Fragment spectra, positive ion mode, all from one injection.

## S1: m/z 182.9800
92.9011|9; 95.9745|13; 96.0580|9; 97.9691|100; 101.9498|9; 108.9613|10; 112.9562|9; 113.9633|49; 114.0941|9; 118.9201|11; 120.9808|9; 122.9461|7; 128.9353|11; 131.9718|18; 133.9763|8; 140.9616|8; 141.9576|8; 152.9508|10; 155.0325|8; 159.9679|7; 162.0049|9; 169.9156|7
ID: Likely inorganic or metal-containing ion. Retention 1.2 min.

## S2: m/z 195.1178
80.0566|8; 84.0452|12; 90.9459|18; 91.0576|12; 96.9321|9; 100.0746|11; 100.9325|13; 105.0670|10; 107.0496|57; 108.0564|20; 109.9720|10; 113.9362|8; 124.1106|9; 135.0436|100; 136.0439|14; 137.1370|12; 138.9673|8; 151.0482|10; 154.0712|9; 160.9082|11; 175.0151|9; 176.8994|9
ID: Neutral losses: C3H9N to 136.0439. Retention 1.3 min.

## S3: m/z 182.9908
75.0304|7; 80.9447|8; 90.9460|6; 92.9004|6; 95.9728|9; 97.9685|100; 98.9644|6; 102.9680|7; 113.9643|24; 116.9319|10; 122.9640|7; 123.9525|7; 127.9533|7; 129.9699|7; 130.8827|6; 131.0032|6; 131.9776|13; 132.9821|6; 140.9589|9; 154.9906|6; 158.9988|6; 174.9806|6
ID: Likely inorganic or metal-containing ion. Retention 1.4 min.

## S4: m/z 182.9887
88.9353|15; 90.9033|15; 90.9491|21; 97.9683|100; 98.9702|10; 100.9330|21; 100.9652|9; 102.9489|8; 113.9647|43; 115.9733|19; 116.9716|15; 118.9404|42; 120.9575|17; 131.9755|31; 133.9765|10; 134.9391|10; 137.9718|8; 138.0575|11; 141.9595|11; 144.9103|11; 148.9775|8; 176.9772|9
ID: Likely inorganic or metal-containing ion. Retention 1.4 min.

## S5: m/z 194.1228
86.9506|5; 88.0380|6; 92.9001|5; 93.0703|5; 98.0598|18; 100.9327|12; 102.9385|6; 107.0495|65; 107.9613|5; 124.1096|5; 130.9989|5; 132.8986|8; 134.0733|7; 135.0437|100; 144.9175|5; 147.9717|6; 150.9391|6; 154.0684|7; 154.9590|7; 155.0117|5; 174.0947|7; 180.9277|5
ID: Not annotated. Retention 1.6 min.

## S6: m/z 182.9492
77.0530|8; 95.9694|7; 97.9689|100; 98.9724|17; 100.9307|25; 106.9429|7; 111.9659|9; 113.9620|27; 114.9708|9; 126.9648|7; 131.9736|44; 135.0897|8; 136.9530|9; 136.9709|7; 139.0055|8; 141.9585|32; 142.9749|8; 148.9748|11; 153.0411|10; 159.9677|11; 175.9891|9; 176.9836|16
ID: Likely inorganic or metal-containing ion. Retention 2.0 min.

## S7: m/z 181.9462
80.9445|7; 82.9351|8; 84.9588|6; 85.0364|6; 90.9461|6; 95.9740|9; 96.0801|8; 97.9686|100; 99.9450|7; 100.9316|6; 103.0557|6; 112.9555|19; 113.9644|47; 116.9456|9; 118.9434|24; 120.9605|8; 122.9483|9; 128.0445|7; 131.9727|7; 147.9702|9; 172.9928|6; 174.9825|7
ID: Likely inorganic or metal-containing ion. Retention 2.1 min.

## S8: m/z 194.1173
107.0485|74 C7H7O+ loss of C4H9NO; 108.0536|5; 135.0439|100 C8H7O2+ loss of C3H9N; 136.0509|7; 194.1190|13 precursor
ID: Composition C11H16NO2+; not identified further. A better scan would help confirm this. Retention 2.2 min.

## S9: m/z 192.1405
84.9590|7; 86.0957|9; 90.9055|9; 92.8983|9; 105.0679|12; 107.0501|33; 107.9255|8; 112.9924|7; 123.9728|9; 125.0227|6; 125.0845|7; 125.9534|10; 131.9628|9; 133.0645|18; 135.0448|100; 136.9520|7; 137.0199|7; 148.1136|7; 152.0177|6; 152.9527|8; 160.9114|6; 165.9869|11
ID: Small ions: 107.0501 C7H7O+, 86.0957 C5H12N+. Retention 2.3 min.

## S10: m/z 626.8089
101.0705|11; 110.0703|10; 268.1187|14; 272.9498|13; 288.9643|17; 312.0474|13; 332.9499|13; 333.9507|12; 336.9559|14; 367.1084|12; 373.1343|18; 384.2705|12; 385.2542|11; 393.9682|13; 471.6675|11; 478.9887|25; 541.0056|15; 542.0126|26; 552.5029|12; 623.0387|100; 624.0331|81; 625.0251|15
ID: Small ions: 101.0705 C4H9N2O+. Retention 2.3 min.

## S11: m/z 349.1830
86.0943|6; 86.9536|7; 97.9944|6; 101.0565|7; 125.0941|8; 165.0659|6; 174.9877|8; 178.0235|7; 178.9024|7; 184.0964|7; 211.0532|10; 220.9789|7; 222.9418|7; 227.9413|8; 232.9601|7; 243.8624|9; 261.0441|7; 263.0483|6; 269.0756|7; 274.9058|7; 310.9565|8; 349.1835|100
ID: Best ion formula, uncertain: C18H23F2N4O+. A better scan would help confirm this. Retention 2.4 min.

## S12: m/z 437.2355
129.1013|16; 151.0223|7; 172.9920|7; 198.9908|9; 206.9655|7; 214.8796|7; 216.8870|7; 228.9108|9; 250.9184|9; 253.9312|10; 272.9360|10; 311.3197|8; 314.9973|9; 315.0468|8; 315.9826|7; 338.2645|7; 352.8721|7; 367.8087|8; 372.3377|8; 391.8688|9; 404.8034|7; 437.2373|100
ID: Best ion formula, uncertain: C19H34N4NaO6+. Another ion of the same compound would help confirm this. Retention 2.5 min.

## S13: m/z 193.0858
80.9931|9; 84.9595|12; 90.8966|12; 98.9734|14; 102.9471|9; 107.0484|82 C7H7O+ loss of C4H6O2; 119.0895|12; 122.0162|12; 130.0045|13; 132.0410|11; 133.0642|10 C9H9O+ loss of C2H4O2; 135.0437|100 C8H7O2+ loss of C3H6O; 135.0870|12; 136.9600|10; 149.9359|9; 150.0144|10; 154.0915|9; 154.9380|9; 168.9449|12; 171.0011|10; 172.9460|11; 186.9286|13
ID: Likely formula C11H12O3 ([M+H]+, ion C11H13O3+). Retention 2.6 min.
Candidates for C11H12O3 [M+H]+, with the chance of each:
- Piperonyl acetone, CC(=O)CCc1ccc2c(c1)OCO2, p=11%
- Helional, CC(C=O)Cc1ccc2c(c1)OCO2, p=3%
- other, p=86%

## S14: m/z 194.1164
81.0036|6; 93.0702|5 C7H9+ loss of C4H7NO2; 98.0630|10; 100.9319|5; 107.0487|72 C7H7O+ loss of C4H9NO; 108.0525|20; 125.9648|6; 130.9989|10; 133.0654|18 C9H9O+ loss of C2H7NO; 133.9443|7; 134.8921|6; 135.0432|100 C8H7O2+ loss of C3H9N; 136.0458|8; 139.0318|7; 141.0243|6; 141.1411|9; 148.0824|10; 150.9373|7; 155.0783|7; 163.0351|8; 179.9683|9; 188.9210|8
ID: Composition C11H16NO2+; not identified further. A better scan would help confirm this. Retention 2.8 min.
Candidates, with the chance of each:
- (4-carboxyphenyl)methyl-trimethylazanium, C[N+](C)(C)Cc1ccc(C(=O)O)cc1 as [M]+, p=13%
- 2-phenyl-2-(trimethylazaniumyl)acetate, C[N+](C)(C)C(C(=O)[O-])c1ccccc1 as [M+H]+, p=3%
- C[N+](C)(C)CC(=O)c1ccc(O)cc1 as [M]+ (in silico), p=3%
- other, p=81%

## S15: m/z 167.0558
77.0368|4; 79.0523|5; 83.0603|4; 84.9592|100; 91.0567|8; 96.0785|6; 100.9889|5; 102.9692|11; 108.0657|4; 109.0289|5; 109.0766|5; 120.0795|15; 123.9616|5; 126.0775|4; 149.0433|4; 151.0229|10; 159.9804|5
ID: Unassigned. Retention 2.9 min.

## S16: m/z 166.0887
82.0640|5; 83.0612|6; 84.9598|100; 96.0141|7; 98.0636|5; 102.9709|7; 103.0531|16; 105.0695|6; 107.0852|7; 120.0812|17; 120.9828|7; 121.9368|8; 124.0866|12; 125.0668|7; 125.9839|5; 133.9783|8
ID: Small ions: 120.0812 C8H10N+. Retention 3.1 min.

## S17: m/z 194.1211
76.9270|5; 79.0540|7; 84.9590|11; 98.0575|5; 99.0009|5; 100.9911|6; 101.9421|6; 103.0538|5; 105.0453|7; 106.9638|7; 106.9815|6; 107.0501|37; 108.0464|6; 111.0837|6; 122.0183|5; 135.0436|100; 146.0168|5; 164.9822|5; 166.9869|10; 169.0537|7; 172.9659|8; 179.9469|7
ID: Unknown. Retention 3.2 min.

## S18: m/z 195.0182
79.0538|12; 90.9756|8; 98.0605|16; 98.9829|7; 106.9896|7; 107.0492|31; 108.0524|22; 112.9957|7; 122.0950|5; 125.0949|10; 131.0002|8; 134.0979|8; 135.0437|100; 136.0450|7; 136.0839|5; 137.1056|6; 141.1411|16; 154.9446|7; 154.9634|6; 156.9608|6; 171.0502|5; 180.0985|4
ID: Small ions: 79.0538 C6H7+. Retention 3.2 min.

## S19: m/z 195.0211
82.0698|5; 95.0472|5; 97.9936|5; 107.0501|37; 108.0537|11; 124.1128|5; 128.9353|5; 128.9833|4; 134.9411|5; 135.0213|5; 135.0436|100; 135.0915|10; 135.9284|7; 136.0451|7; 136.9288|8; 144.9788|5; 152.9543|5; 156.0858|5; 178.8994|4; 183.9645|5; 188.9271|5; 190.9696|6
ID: Not annotated. Retention 3.4 min.

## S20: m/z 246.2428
84.9604|5; 88.0756|43 C4H10NO+ loss of C10H22O; 95.9758|5; 106.0862|20 C4H12NO2+ loss of C10H20; 131.0047|6; 132.9579|5; 135.9435|5; 153.0658|5; 154.0736|9; 158.9333|4; 159.9325|4; 162.0183|6; 163.0194|4; 168.9170|5; 169.9618|5; 174.9880|5; 196.9306|4; 198.9786|4; 202.2174|4 C12H28NO+ loss of C2H4O; 228.2322|27 C14H30NO+ loss of H2O; 244.2069|13; 246.2430|100 precursor
ID: Composition C14H32NO2+; not identified further. Retention 3.6 min.
Candidates, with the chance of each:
- Myristic acid, CCCCCCCCCCCCCC(=O)O as [M+NH4]+, p=30%
- 2-[decyl(2-hydroxyethyl)amino]ethanol, CCCCCCCCCCN(CCO)CCO as [M+H]+, p=30%
- other, p=40%

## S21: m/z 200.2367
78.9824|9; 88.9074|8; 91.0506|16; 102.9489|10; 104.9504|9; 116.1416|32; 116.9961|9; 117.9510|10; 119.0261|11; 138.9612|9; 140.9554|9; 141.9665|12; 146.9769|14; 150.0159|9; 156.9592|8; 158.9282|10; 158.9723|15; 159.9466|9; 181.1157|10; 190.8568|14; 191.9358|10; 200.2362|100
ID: Best ion formula, uncertain: C13H30N+. A better scan would help confirm this. Much of the strong signal is not assigned to this ion. Retention 3.8 min.

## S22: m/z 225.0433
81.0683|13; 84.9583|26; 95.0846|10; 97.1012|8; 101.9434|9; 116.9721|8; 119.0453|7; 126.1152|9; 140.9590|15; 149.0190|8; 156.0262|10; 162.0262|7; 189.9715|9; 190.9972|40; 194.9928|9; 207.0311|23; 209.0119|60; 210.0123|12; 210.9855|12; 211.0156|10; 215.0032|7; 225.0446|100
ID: Unknown. Retention 4.6 min.

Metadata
Acquired on: maXis
Sample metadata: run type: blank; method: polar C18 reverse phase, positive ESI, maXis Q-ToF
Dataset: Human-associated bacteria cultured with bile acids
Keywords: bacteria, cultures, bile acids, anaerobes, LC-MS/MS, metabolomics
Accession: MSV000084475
